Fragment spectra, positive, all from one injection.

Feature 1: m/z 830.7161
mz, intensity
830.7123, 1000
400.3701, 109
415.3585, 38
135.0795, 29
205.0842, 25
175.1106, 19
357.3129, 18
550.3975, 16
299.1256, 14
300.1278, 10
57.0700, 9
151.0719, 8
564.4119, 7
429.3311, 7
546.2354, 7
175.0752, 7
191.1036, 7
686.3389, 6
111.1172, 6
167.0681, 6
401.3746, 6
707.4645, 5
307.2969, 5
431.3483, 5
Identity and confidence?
Low-mass fragments fit 111.1172 C8H15+, 57.0700 C4H9+.

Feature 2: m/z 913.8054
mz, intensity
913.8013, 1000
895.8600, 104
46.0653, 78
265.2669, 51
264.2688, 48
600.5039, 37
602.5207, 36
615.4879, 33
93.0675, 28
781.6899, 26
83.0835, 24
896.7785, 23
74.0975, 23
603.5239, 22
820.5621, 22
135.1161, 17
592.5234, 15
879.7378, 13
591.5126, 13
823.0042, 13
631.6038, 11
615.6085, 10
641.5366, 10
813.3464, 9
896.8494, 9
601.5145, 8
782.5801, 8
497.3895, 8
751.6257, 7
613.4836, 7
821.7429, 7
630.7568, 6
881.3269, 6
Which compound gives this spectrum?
Low-mass fragments fit 135.1161 C10H15+, 46.0653 C2H8N+.

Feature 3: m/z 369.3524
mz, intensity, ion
369.3506, 1000, C27H45+ precursor
109.1007, 664, C8H13+
147.1164, 569, C11H15+
161.1316, 544, C12H17+
135.1172, 458, C10H15+
95.0854, 441, C7H11+
81.0702, 421, C6H9+
149.1312, 251, 
57.0699, 240, C4H9+
175.1485, 238, C13H19+
83.0855, 235, C6H11+
121.1013, 226, C9H13+
123.1174, 198, C9H15+
215.1796, 182, C16H23+
259.2411, 181, C19H31+
243.2094, 170, C18H27+
189.1638, 158, C14H21+
97.1011, 156, C7H13+
133.1009, 152, C10H13+
151.1466, 132, 
107.0854, 128, C8H11+
69.0702, 121, C5H9+
219.2106, 100, C16H27+
257.2249, 99, 
229.1969, 99, 
137.1316, 93, C10H17+
71.0860, 90, C5H11+
233.2264, 89, C17H29+
205.1954, 85, C15H25+
287.2712, 83, 
93.0699, 80, C7H9+
111.1165, 75, C8H15+
163.1466, 75, 
273.2553, 74, 
203.1791, 73, C15H23+
159.1162, 72, C12H15+
Annotation?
Tentatively 5-beta-cholestan-3-beta,6-beta-diol, CC(C)CCCC(C)C1CCC2C3CC(O)C4CC(O)CCC4(C)C3CCC12C or a related isomer (C27H48O2, [M+H-2H2O]+). (p = 0.68).
Candidates, with the chance of each: Cholesterol, CC(C)CCCC(C)C1CCC2C3CC=C4CC(O)CCC4(C)C3CCC12C as [M+H-H2O]+, p=0.30 | 5-beta-cholestan-3-beta,6-beta-diol, CC(C)CCCC(C)C1CCC2C3CC(O)C4CC(O)CCC4(C)C3CCC12C as [M+H-2H2O]+, p=0.05 | other, p=0.65

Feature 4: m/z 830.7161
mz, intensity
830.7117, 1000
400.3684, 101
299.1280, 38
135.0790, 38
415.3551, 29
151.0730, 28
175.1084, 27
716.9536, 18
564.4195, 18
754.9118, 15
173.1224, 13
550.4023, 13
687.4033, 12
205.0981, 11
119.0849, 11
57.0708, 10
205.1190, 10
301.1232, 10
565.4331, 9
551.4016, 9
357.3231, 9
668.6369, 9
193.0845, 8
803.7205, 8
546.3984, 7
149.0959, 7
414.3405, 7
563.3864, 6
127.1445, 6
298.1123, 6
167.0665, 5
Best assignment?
Low-mass fragments fit 149.0959 C10H13O+, 119.0849 C9H11+.

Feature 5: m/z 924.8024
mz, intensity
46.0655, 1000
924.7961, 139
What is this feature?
The ion is C59H106NO6+. This scan alone may not settle the call. (p = 0.92).

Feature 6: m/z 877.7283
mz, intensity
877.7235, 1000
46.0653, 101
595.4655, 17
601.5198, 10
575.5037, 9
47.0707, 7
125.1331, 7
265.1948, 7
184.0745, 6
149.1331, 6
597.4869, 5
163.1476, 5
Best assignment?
Low-mass fragments fit 163.1476 C12H19+, 46.0653 C2H8N+.

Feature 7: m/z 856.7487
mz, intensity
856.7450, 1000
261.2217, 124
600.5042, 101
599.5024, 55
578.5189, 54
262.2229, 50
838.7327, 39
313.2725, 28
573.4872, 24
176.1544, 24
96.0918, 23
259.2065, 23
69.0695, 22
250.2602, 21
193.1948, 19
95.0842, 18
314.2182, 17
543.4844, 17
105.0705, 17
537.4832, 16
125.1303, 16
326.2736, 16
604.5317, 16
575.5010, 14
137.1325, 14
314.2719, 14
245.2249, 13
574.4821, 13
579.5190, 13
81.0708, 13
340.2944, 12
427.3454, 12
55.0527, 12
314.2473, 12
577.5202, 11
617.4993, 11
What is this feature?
Low-mass fragments fit 137.1325 C10H17+, 69.0695 C5H9+.

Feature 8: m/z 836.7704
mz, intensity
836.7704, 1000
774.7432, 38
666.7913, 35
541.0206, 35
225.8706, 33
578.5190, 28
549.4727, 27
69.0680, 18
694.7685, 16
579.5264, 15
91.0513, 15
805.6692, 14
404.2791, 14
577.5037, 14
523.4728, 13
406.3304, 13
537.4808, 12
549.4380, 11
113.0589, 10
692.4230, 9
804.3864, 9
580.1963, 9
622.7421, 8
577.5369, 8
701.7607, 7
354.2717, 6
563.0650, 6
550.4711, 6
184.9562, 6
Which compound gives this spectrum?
Best ion formula, uncertain: C52H102NO6+.

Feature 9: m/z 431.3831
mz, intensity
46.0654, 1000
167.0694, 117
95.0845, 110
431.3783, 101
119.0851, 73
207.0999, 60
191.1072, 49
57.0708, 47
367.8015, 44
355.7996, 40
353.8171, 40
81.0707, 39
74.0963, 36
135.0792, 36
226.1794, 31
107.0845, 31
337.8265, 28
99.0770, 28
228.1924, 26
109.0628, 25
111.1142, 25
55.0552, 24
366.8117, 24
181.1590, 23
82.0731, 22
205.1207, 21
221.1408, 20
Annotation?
Low-mass fragments fit 119.0851 C9H11+, 46.0654 C2H8N+.

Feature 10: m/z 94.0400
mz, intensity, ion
67.0295, 1000, C3H3N2+
94.0401, 649, C4H4N3+ precursor
40.0175, 295, C2H2N+
77.0371, 234, 
53.0138, 193, C2HN2+
68.0439, 116, 
51.0240, 42, 
What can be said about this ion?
C4H4N3+; most likely C4H3N3 as [M+H]+. No structure assigned. (p = 0.89).
Candidates for C4H3N3 [M+H]+, with the chance of each: 2-(aminomethylidene)propanedinitrile, N#CC(C#N)=CN, p=0.08 | 1H-imidazole-5-carbonitrile, N#Cc1cnc[nH]1, p=0.06 | other, p=0.86

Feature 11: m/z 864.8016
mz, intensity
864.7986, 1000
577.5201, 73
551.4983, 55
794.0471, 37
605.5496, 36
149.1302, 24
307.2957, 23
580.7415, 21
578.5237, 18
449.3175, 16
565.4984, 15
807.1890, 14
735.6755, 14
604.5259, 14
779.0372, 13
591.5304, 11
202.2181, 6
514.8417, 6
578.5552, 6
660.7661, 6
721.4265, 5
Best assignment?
C54H106NO6+; most likely C54H102O6 as [M+NH4]+. No structure assigned.

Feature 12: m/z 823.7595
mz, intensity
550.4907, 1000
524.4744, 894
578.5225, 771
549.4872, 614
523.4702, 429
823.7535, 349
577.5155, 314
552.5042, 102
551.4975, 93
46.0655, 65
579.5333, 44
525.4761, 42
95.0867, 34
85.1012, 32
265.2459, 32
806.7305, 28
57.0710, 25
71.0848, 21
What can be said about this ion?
The ion is C51H100NO6+. The selected precursor is its M+1 isotope peak.

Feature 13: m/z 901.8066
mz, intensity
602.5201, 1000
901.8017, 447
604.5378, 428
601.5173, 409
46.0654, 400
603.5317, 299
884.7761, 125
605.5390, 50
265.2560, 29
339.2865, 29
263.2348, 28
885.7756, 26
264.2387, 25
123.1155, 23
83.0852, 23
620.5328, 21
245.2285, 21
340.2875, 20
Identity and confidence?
Mass differences fit NH3 to 884.7761. Low-mass fragments fit 46.0654 C2H8N+.

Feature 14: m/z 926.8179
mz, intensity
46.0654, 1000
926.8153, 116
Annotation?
Best ion formula, uncertain: C59H108NO6+. Likely class: Glycerolipids. (p = 0.87).

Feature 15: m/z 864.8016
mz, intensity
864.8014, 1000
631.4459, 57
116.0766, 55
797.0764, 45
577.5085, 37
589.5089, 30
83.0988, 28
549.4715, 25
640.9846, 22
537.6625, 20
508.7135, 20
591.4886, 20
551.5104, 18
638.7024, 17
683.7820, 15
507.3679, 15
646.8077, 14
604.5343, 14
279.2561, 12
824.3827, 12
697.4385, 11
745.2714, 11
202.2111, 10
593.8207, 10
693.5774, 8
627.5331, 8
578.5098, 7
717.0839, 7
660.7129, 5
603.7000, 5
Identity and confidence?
Best ion formula, uncertain: C54H106NO6+.

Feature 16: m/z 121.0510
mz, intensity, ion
121.0505, 1000, C5H5N4+ precursor
94.0397, 622, C4H4N3+
67.0291, 202, C3H3N2+
52.0182, 55, C3H2N+
43.0298, 28, 
Annotation?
[M+H]+ of C5H4N4, probably Purine, c1ncc2nc[nH]c2n1. (p = 0.86).
Candidates for C5H4N4 [M+H]+, with the chance of each: Purine, c1ncc2nc[nH]c2n1, p=0.86 | other, p=0.14

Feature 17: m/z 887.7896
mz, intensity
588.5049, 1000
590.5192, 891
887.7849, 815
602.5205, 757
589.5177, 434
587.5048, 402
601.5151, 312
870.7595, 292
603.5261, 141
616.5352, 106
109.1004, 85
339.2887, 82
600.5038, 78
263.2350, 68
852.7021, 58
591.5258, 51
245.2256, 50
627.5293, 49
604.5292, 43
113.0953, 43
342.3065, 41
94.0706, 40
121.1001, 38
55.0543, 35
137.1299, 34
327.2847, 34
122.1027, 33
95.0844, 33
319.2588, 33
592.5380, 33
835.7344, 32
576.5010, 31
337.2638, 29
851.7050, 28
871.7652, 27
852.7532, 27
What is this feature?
Mass differences fit NH3 to 870.7595. Low-mass fragments fit 109.1004 C8H13+.

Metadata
Source: Homo sapiens
Instrument: 6545 Q-TOF LC/MS
Sample: dose: 25 uL injection
Project: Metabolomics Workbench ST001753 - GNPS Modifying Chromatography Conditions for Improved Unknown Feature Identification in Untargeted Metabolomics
Keywords: GNPS
